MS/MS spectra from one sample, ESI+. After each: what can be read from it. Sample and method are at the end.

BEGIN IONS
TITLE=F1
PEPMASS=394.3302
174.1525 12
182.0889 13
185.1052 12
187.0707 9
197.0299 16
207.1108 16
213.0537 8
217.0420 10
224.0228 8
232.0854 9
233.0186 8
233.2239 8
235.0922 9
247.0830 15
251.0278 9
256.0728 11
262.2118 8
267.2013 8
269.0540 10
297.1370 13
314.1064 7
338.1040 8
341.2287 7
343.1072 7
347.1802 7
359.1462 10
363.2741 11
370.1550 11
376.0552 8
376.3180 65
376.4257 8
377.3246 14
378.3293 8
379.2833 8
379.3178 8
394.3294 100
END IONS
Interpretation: Composition C24H44NO3+; not identified further. This scan alone may not settle the call. Eluted at 6.1 min.

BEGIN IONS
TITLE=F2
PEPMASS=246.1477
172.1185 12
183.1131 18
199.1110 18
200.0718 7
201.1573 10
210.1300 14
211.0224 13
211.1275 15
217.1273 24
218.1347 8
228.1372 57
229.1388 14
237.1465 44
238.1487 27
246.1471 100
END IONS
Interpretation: Mass differences fit H2O to 228.1372. No confident formula. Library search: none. Eluted at 3.3 min.

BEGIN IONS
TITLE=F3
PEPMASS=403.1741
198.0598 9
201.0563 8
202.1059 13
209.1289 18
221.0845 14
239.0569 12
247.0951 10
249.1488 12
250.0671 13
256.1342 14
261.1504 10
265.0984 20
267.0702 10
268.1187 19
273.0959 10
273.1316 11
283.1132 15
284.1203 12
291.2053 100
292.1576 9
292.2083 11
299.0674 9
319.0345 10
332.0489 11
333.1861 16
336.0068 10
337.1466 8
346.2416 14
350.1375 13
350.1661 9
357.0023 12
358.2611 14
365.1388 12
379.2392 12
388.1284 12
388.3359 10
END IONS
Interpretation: Best ion formula, uncertain: C22H27O7+. Another ion of the same compound would help confirm this. Some main peaks are unassigned, so the spectrum may be mixed. Eluted at 5.1 min.

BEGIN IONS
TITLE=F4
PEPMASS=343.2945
183.1729 14
193.0748 6
197.1354 7
204.1013 3
238.3021 4
240.2327 100 C15H30NO+
241.2378 22
245.1054 4
251.0934 5
260.1095 13
281.1068 8
297.1513 4
307.1284 6
319.1472 4
326.3038 6
END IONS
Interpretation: Composition C19H39N2O3+; not identified further. Likely class: Carboxylic acids and derivatives. This scan alone may not settle the call. Estimated probability 0.92. Eluted at 5.2 min.

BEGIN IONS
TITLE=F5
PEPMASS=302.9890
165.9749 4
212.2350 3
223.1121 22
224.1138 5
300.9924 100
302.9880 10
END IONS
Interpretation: Best ion formula, uncertain: C14H9N2S3+. The selected precursor is its M+2 isotope peak. Estimated probability 0.69. Eluted at 7.0 min.

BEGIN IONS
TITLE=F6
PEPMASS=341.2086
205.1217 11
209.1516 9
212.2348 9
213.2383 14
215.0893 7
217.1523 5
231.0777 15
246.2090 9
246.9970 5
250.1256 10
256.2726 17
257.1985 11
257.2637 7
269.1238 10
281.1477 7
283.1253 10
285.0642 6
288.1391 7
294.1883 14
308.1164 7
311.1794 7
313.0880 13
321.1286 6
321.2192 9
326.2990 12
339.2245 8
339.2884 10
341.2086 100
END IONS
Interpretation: Composition C20H30NaO3+; not identified further. Another ion of the same compound would help confirm this. Eluted at 6.4 min.

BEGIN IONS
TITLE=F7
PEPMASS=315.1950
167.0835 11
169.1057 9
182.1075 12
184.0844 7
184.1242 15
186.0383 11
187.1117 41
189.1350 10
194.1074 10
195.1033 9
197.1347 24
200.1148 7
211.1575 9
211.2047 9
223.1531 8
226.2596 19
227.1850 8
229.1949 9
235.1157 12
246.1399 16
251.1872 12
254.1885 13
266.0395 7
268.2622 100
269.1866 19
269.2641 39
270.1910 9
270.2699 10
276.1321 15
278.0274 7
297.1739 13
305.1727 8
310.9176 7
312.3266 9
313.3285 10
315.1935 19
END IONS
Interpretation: Best ion formula, uncertain: C20H27O3+. Some main peaks are unassigned, so the spectrum may be mixed. Eluted at 6.0 min.

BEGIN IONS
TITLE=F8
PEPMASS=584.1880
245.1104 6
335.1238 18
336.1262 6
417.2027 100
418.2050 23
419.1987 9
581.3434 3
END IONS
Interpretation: Formula candidates: C29H34N3O6S2+ 0.08. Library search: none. Eluted at 7.4 min.

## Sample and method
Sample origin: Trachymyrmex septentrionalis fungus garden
Acquired on: maXis
Extract: dichloromethane/methanol
Material: fungus garden
Method: C18 reversed phase, ESI, maXis Q-TOF
Study: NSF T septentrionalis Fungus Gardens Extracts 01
